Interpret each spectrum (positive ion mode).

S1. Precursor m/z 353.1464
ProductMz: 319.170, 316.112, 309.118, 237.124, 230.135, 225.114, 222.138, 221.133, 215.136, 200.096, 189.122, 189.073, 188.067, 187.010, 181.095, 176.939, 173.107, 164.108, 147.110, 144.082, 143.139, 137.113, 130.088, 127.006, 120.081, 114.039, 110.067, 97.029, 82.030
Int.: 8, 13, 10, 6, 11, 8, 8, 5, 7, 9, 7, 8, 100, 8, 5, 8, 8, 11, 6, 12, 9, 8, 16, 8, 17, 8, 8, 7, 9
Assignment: Low-mass fragments fit 120.081 C8H10N+, 97.029 C5H5O2+. tR 0.7 min.

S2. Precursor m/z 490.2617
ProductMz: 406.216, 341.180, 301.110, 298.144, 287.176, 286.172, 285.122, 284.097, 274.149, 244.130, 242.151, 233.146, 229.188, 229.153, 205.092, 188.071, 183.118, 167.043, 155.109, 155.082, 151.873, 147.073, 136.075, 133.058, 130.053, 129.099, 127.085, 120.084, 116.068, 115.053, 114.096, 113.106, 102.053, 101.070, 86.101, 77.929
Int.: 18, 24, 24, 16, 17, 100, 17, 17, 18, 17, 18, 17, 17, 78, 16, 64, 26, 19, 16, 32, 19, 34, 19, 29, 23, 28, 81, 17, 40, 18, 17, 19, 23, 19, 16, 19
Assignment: Low-mass fragments fit 113.106 C6H13N2+, 102.053 C4H8NO2+, 101.070 C4H9N2O+. tR 2.4 min.

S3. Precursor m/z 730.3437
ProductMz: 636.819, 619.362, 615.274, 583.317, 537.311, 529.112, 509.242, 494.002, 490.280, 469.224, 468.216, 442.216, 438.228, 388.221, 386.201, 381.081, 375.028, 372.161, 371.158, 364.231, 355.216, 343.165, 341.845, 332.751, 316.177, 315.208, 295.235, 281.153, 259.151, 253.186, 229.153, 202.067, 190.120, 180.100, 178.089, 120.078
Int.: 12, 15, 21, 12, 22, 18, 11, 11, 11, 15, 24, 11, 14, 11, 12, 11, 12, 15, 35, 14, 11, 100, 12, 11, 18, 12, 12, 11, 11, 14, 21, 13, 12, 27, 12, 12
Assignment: Unknown. tR 4.9 min.

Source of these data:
Study organism: Homo sapiens
MS platform: maXis
Preparation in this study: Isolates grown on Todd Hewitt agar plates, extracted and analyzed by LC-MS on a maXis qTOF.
Sample: material: clinical isolate from cystic fibrosis patient; medium: Todd Hewitt agar
Title: CF Strains Todd Hewitt Agar
Keywords: Cystic fibrosis, bacterial isolates
Repository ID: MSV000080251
